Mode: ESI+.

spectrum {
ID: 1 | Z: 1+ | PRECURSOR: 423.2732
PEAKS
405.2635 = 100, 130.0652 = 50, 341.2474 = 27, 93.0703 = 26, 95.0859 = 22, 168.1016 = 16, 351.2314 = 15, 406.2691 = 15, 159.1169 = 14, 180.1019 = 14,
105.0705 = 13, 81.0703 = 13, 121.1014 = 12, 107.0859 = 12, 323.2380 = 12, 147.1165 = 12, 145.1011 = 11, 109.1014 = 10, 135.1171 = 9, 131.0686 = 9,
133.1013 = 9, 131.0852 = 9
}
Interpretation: Ion C24H39O6+, likely [M+H]+ of C24H38O6; structure open. A better scan would help confirm this. Eluted at 292 s.
Annotated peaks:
- 81.0703 = C6H9+
- 93.0703 = C7H9+
- 95.0859 = C7H11+
- 105.0705 = C8H9+
- 107.0859 = C8H11+
- 109.1014 = C8H13+
- 121.1014 = C9H13+
- 131.0852 = C10H11+
- 133.1013 = C10H13+
- 135.1171 = C10H15+
- 145.1011 = C11H13+
- 147.1165 = C11H15+
- 159.1169 = C12H15+
- 323.2380 = C23H31O+ (loss of CH8O5)
- 341.2474 = C23H33O2+ (loss of CH6O4)
- 351.2314 = C24H31O2+ (loss of H8O4)
- 405.2635 = C24H37O5+ (loss of H2O)

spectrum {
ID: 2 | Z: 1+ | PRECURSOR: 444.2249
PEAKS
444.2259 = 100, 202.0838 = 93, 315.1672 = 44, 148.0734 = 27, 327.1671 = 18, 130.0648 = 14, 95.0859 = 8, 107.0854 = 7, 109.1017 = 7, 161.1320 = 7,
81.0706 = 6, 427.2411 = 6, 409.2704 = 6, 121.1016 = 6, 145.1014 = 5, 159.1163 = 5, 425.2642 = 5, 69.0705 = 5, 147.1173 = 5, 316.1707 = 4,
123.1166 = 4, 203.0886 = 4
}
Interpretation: Best ion formula, uncertain: C25H31N3NaO3+. A better scan would help confirm this. Eluted at 293 s.
Annotated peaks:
- 69.0705 = C5H9+
- 81.0706 = C6H9+
- 95.0859 = C7H11+
- 107.0854 = C8H11+
- 109.1017 = C8H13+
- 121.1016 = C9H13+
- 123.1166 = C9H15+
- 130.0648 = C9H8N+
- 145.1014 = C11H13+
- 147.1173 = C11H15+
- 148.0734 = C7H11NNaO+
- 159.1163 = C12H15+
- 161.1320 = C12H17+
- 202.0838 = C10H13NNaO2+
- 444.2259 = C25H31N3NaO3+ precursor

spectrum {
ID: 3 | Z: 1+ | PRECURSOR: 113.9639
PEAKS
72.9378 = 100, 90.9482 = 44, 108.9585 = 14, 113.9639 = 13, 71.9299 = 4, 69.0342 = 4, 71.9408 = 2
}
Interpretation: Probably not a sample metabolite as such: iron adduct ion, FeC2H4NO+. Eluted at 293 s.

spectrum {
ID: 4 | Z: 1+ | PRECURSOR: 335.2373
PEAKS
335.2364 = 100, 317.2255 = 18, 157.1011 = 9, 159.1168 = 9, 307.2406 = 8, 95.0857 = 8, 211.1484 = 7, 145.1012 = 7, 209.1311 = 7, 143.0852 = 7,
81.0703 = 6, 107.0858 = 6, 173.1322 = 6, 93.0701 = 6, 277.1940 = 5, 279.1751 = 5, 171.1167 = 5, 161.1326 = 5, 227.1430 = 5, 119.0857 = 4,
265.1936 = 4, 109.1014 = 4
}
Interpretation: Composition C24H31O+; not identified further. Possibly formed in the source. Eluted at 293 s.
Annotated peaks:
- 81.0703 = C6H9+
- 93.0701 = C7H9+
- 95.0857 = C7H11+
- 107.0858 = C8H11+
- 109.1014 = C8H13+
- 119.0857 = C9H11+
- 143.0852 = C11H11+ (loss of C13H20O)
- 145.1012 = C11H13+ (loss of C13H18O)
- 157.1011 = C12H13+ (loss of C12H18O)
- 159.1168 = C12H15+ (loss of C12H16O)
- 161.1326 = C12H17+ (loss of C12H14O)
- 171.1167 = C13H15+ (loss of C11H16O)
- 173.1322 = C13H17+ (loss of C11H14O)
- 211.1484 = C16H19+ (loss of C8H12O)
- 227.1430 = C16H19O+ (loss of C8H12)
- 279.1751 = C20H23O+ (loss of C4H8)
- 335.2364 = C24H31O+ precursor

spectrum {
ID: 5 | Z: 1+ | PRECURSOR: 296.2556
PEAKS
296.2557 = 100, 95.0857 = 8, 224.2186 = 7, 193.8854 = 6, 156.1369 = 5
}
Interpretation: Composition C16H35NNaO2+; not identified further. This ion alone may not settle the call. Eluted at 300 s.

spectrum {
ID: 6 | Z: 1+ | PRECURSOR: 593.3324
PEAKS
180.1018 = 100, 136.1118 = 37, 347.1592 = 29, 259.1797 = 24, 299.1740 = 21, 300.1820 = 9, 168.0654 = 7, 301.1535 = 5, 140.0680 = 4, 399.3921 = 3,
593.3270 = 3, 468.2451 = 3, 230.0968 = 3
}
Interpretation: [M+H]+ of C33H44N4O6; best candidate, uncertain: Urobilinogen, CCC1=C(C)C(Cc2[nH]c(Cc3[nH]c(CC4NC(=O)C(C)=C4CC)c(C)c3CCC(=O)O)c(CCC(=O)O)c2C)NC1=O. Class: Tetrapyrroles and derivatives. Eluted at 301 s.
Annotated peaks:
- 136.1118 = C9H14N+
- 168.0654 = C8H10NO3+
- 180.1018 = C10H14NO2+
- 299.1740 = C15H25NO5+•
- 593.3270 = C33H45N4O6+ precursor
Structure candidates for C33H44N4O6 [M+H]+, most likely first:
- Urobilinogen, CCC1=C(C)C(Cc2[nH]c(Cc3[nH]c(CC4NC(=O)C(C)=C4CC)c(C)c3CCC(=O)O)c(CCC(=O)O)c2C)NC1=O, p=0.61
- CCC1=C(C)C(Cc2[nH]c(Cc3[nH]c(CC4NC(=O)C(CC)=C4C)c(C)c3CCC(=O)O)c(CCC(=O)O)c2C)NC1=O, p=0.08
- not listed, p=0.31

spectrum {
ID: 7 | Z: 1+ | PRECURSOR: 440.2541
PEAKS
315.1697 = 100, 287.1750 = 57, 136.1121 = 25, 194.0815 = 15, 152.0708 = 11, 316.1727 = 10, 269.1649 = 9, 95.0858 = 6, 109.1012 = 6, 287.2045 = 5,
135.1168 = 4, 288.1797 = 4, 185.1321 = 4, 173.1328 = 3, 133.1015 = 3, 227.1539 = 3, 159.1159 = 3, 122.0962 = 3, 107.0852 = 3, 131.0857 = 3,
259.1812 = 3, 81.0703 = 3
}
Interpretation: Best ion formula, uncertain: C25H34N3O4+. This ion alone may not settle the call. Eluted at 304 s.
Annotated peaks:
- 95.0858 = C7H11+
- 109.1012 = C8H13+
- 135.1168 = C10H15+
- 136.1121 = C9H14N+
- 152.0708 = C8H10NO2+
- 194.0815 = C10H12NO3+
- 269.1649 = C17H21N2O+ (loss of C8H13NO3)
- 287.1750 = C17H23N2O2+ (loss of C8H11NO2)
- 315.1697 = C18H23N2O3+ (loss of C7H11NO)

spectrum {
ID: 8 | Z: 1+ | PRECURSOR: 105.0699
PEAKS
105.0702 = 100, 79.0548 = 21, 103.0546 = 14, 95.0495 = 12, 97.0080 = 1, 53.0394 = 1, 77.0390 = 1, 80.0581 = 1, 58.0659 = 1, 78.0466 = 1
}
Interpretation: Composition C8H9+; not identified further. Eluted at 306 s.

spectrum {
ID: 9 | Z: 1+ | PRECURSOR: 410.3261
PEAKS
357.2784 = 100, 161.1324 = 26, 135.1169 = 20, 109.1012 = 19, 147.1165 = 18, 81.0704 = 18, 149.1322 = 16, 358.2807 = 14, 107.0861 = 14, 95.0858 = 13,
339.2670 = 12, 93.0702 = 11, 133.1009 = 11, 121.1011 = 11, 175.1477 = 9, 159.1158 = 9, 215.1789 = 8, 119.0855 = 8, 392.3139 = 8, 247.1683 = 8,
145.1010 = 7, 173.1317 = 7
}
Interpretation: [M+NH4]+ of C24H40O4; probably Deoxycholic acid, CC(CCC(=O)O)C1CCC2C3CCC4CC(O)CCC4(C)C3CC(O)C12C or a near isomer. Class: Steroids and steroid derivatives. Eluted at 307 s.
Annotated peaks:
- 81.0704 = C6H9+
- 93.0702 = C7H9+
- 95.0858 = C7H11+
- 107.0861 = C8H11+
- 109.1012 = C8H13+
- 119.0855 = C9H11+
- 121.1011 = C9H13+
- 133.1009 = C10H13+
- 135.1169 = C10H15+
- 145.1010 = C11H13+
- 147.1165 = C11H15+
- 149.1322 = C11H17+
- 161.1324 = C12H17+
- 175.1477 = C13H19+
- 215.1789 = C16H23+ (loss of C8H21NO4)
- 357.2784 = C24H37O2+ (loss of 2 H2O + NH3)
Structure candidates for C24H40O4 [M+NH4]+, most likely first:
- Deoxycholic acid, CC(CCC(=O)O)C1CCC2C3CCC4CC(O)CCC4(C)C3CC(O)C12C, p=0.25
- Hyodeoxycholic acid, CC(CCC(=O)O)C1CCC2C3CC(O)C4CC(O)CCC4(C)C3CCC12C, p=0.08
- ChenoDeoxyCholic acid, CC(CCC(=O)O)C1CCC2C3C(O)CC4CC(O)CCC4(C)C3CCC12C, p=0.08
- CC(CCC(=O)O)C1CCC2C3CCC4CC(O)CCC4(C)C3C(O)CC12C, p=0.04
- 11beta,12beta-Dihydroxy-5beta-cholan-24-oic Acid, CC(CCC(=O)O)C1CCC2C3CCC4CCCCC4(C)C3C(O)C(O)C12C, p=0.04
- not listed, p=0.51

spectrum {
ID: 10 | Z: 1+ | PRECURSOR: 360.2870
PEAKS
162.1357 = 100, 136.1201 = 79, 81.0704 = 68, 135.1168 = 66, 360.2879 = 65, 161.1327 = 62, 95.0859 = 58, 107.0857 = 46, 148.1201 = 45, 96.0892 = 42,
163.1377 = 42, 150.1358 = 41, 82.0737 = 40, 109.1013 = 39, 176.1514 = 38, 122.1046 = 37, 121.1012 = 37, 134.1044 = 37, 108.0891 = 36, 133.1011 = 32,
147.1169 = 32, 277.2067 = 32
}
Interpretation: By mass alone: 147.1169 C11H15+, 135.1168 C10H15+, 133.1011 C10H13+, 121.1012 C9H13+, 109.1013 C8H13+, 107.0857 C8H11+, 95.0859 C7H11+, 81.0704 C6H9+. Eluted at 307 s.

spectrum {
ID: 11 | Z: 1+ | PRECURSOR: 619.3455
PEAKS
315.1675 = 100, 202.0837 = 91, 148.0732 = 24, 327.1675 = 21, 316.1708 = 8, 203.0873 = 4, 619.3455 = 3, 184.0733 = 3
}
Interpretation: Likely Stercobilinogen, CCC1C(=O)NC(Cc2[nH]c(Cc3[nH]c(CC4NC(=O)C(C)C4CC)c(C)c3CCC(=O)O)c(CCC(=O)O)c2C)C1C (C33H48N4O6, [M+Na]+). Eluted at 308 s.
Annotated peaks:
- 148.0732 = C7H11NNaO+
- 202.0837 = C10H13NNaO2+
- 619.3455 = C33H48N4NaO6+ precursor
Structure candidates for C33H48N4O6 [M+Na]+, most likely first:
- Stercobilinogen, CCC1C(=O)NC(Cc2[nH]c(Cc3[nH]c(CC4NC(=O)C(C)C4CC)c(C)c3CCC(=O)O)c(CCC(=O)O)c2C)C1C, p=0.77
- not listed, p=0.23

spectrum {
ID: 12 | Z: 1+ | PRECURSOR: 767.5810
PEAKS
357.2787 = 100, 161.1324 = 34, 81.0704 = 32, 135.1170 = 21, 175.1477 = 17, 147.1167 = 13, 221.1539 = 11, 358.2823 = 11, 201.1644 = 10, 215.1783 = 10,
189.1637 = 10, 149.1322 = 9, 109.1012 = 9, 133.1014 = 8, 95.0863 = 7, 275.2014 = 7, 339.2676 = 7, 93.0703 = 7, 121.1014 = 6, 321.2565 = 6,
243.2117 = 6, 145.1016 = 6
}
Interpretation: [M+H]+ of C48H78O7; a weak lead is CC(CCC(=O)OC1CCC2(C)C(CCC3C2CC(O)C2(C)C(C(C)CCC(=O)O)CCC32)C1)C1CCC2C3CCC4CC(O)CCC4(C)C3CC(O)C12C or something close to it. Class: Steroids and steroid derivatives. Eluted at 309 s.
Annotated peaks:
- 81.0704 = C6H9+
- 93.0703 = C7H9+
- 95.0863 = C7H11+
- 109.1012 = C8H13+
- 121.1014 = C9H13+
- 133.1014 = C10H13+
- 135.1170 = C10H15+
- 145.1016 = C11H13+
- 147.1167 = C11H15+
- 149.1322 = C11H17+
- 161.1324 = C12H17+
- 175.1477 = C13H19+
- 189.1637 = C14H21+
- 201.1644 = C15H21+
- 221.1539 = C14H21O2+
- 243.2117 = C18H27+
- 275.2014 = C18H27O2+
- 339.2676 = C24H35O+
- 357.2787 = C24H37O2+

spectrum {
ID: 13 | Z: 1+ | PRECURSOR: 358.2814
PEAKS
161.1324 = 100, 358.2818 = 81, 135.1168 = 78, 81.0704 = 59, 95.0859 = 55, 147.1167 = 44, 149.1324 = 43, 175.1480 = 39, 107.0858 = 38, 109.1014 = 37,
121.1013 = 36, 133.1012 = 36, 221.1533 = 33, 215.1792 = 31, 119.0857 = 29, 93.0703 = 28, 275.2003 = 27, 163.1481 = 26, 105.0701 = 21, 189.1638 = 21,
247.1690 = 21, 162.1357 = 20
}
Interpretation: By mass alone: 163.1481 C12H19+, 161.1324 C12H17+, 149.1324 C11H17+, 147.1167 C11H15+, 135.1168 C10H15+, 133.1012 C10H13+, 121.1013 C9H13+, 119.0857 C9H11+, 109.1014 C8H13+, 107.0858 C8H11+, 105.0701 C8H9+, 95.0859 C7H11+, 93.0703 C7H9+, 81.0704 C6H9+. Eluted at 310 s.

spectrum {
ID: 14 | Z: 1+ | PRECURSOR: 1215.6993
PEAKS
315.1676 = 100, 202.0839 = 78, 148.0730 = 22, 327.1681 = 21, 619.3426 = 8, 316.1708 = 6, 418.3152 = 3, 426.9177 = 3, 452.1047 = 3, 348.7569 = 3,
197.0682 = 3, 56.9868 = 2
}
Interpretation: Best ion formula, uncertain: C66H96N8NaO12+. Class: Tetrapyrroles and derivatives. Eluted at 311 s.
Annotated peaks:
- 148.0730 = C7H11NNaO+
Structure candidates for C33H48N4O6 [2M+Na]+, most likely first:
- Stercobilinogen, CCC1C(=O)NC(Cc2[nH]c(Cc3[nH]c(CC4NC(=O)C(C)C4CC)c(C)c3CCC(=O)O)c(CCC(=O)O)c2C)C1C, p=0.30
- not listed, p=0.70

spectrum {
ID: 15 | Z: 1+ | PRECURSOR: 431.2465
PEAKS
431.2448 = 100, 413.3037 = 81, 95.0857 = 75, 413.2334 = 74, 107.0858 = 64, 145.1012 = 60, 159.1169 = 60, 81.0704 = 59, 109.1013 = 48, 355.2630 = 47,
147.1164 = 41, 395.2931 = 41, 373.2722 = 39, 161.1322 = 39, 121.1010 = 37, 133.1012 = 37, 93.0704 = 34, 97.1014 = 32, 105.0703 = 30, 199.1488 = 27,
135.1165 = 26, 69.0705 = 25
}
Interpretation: By mass alone: 161.1322 C12H17+, 159.1169 C12H15+, 145.1012 C11H13+, 135.1165 C10H15+, 133.1012 C10H13+, 121.1010 C9H13+, 109.1013 C8H13+, 107.0858 C8H11+, 105.0703 C8H9+, 97.1014 C7H13+, 95.0857 C7H11+, 93.0704 C7H9+, 81.0704 C6H9+. Eluted at 312 s.

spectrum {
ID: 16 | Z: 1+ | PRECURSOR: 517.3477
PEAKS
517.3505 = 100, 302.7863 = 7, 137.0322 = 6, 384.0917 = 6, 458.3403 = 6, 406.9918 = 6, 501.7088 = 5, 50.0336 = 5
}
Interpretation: Best ion formula, uncertain: C29H50NaO6+. A better scan would help confirm this. Eluted at 313 s.

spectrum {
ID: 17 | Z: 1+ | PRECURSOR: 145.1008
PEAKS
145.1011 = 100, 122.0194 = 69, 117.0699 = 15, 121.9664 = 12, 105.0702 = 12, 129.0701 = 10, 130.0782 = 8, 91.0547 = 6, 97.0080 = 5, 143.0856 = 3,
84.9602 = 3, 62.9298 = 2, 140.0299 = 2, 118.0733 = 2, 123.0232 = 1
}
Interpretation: Composition C11H13+; not identified further. Eluted at 315 s.

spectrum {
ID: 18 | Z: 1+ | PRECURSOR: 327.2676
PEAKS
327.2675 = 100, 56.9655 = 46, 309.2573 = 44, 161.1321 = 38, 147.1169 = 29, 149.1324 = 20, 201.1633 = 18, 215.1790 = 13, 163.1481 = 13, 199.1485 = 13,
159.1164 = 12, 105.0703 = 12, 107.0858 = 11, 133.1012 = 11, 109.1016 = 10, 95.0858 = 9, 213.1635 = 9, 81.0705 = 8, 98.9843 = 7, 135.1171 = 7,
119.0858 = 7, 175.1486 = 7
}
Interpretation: Composition C23H35O+; not identified further. Class: Steroids and steroid derivatives. Eluted at 317 s.
Annotated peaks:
- 81.0705 = C6H9+
- 95.0858 = C7H11+
- 105.0703 = C8H9+
- 107.0858 = C8H11+
- 109.1016 = C8H13+
- 119.0858 = C9H11+
- 133.1012 = C10H13+ (loss of C13H22O)
- 135.1171 = C10H15+ (loss of C13H20O)
- 147.1169 = C11H15+ (loss of C12H20O)
- 149.1324 = C11H17+ (loss of C12H18O)
- 159.1164 = C12H15+ (loss of C11H20O)
- 161.1321 = C12H17+ (loss of C11H18O)
- 163.1481 = C12H19+ (loss of C11H16O)
- 175.1486 = C13H19+ (loss of C10H16O)
- 199.1485 = C15H19+ (loss of C8H16O)
- 201.1633 = C15H21+ (loss of C8H14O)
- 213.1635 = C16H21+ (loss of C7H14O)
- 215.1790 = C16H23+ (loss of C7H12O)
- 309.2573 = C23H33+ (loss of H2O)
- 327.2675 = C23H35O+ precursor
Structure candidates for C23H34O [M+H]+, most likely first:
- C=C1C=CCC23CCC4C(CCC5CC(O)CCC54C)C2CCC13, p=0.07
- C#CC(C)C1CCC2C3CC=C4CC(O)CCC4(C)C3CCC12C, p=0.06
- CC1CC(O)CC2CCC3=C4CCC5CCCCC5C4=CCC3C12, p=0.03
- not listed, p=0.84

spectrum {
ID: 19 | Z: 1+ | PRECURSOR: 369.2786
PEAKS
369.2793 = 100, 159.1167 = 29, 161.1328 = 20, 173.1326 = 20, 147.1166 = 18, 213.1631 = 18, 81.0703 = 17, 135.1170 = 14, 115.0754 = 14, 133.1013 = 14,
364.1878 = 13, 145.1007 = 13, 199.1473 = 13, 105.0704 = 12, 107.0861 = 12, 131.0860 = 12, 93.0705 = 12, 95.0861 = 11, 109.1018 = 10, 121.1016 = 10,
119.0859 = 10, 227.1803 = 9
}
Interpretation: Ion C25H37O2+, likely [M+H-2H2O]+ of C25H40O4; structure open. Class: Steroids and steroid derivatives. Eluted at 317 s.
Annotated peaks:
- 81.0703 = C6H9+
- 93.0705 = C7H9+
- 95.0861 = C7H11+
- 105.0704 = C8H9+
- 107.0861 = C8H11+
- 109.1018 = C8H13+
- 115.0754 = C6H11O2+
- 119.0859 = C9H11+
- 121.1016 = C9H13+
- 131.0860 = C10H11+
- 133.1013 = C10H13+
- 135.1170 = C10H15+
- 145.1007 = C11H13+
- 147.1166 = C11H15+
- 159.1167 = C12H15+
- 161.1328 = C12H17+
- 173.1326 = C13H17+ (loss of C12H20O2)
- 213.1631 = C16H21+ (loss of C9H16O2)
- 227.1803 = C17H23+ (loss of C8H14O2)
- 369.2793 = C25H37O2+ precursor

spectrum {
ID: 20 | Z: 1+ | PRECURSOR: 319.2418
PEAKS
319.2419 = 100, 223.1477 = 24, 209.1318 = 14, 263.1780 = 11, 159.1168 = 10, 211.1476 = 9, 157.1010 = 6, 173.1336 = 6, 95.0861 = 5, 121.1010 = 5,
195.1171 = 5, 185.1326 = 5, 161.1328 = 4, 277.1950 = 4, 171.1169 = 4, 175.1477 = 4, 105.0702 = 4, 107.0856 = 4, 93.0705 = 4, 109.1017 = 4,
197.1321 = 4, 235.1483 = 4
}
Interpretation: Best ion formula, uncertain: C24H31+. Eluted at 318 s.
Annotated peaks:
- 93.0705 = C7H9+
- 95.0861 = C7H11+
- 105.0702 = C8H9+
- 107.0856 = C8H11+
- 109.1017 = C8H13+
- 121.1010 = C9H13+ (loss of C15H18)
- 157.1010 = C12H13+ (loss of C12H18)
- 159.1168 = C12H15+ (loss of C12H16)
- 161.1328 = C12H17+ (loss of C12H14)
- 171.1169 = C13H15+ (loss of C11H16)
- 173.1336 = C13H17+ (loss of C11H14)
- 175.1477 = C13H19+ (loss of C11H12)
- 185.1326 = C14H17+ (loss of C10H14)
- 195.1171 = C15H15+ (loss of C9H16)
- 197.1321 = C15H17+ (loss of C9H14)
- 209.1318 = C16H17+ (loss of C8H14)
- 211.1476 = C16H19+ (loss of C8H12)
- 223.1477 = C17H19+ (loss of C7H12)
- 235.1483 = C18H19+ (loss of C6H12)
- 277.1950 = C21H25+ (loss of C3H6)
- 319.2419 = C24H31+ precursor

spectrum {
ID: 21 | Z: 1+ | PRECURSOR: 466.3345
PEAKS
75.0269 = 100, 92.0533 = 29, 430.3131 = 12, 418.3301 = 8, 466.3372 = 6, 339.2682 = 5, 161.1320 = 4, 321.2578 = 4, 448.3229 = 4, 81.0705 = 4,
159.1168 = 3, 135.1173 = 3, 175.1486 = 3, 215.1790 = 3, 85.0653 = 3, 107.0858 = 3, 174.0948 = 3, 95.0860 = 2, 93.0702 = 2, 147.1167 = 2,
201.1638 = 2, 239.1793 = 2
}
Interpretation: [M+H]+ of C27H47NO3S; a weak lead is CSCCNC(=O)CCC(C)C1CCC2C3CCC4CC(O)CCC4(C)C3CC(O)C12C or something close to it. Class: Steroids and steroid derivatives. Eluted at 319 s.
Annotated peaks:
- 75.0269 = C3H7S+
- 92.0533 = C3H10NS+
- 161.1320 = C12H17+
- 339.2682 = C24H35O+ (loss of C3H13NO2S)
- 430.3131 = C27H44NOS+ (loss of 2 H2O)
- 466.3372 = C27H48NO3S+ precursor
Structure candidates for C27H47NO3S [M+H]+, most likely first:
- CSCCNC(=O)CCC(C)C1CCC2C3CCC4CC(O)CCC4(C)C3CC(O)C12C, p=0.32
- CSCCNC(=O)CCC(C)C1CCC2C3C(O)CC4CC(O)CCC4(C)C3CCC12C, p=0.19
- not listed, p=0.49

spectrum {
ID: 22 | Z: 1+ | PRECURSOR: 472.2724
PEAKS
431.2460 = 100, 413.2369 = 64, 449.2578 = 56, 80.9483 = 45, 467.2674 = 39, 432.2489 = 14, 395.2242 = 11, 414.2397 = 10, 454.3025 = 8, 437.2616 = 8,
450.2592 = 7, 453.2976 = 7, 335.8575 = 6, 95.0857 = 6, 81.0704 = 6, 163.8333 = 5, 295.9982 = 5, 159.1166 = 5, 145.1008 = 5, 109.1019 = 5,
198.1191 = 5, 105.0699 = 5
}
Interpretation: By mass alone: 159.1166 C12H15+, 95.0857 C7H11+, 81.0704 C6H9+. Eluted at 321 s.

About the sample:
Species: Rattus norvegicus
MS platform: Q Exactive
Preparation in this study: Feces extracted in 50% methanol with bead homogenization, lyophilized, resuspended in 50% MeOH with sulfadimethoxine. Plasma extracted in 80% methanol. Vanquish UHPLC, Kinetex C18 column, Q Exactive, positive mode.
Extract: methanol-water methanol-water (1:1)
Sleep: ad libitum
Strain: Sprague Dawley
Method: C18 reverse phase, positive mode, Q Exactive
Material: feces
Treatment: control diet
Latitude and longitude as deposited: 42.06 N, 87.67 W
Time: time point 4
Dataset: ONR Primary - Stool and Plasma
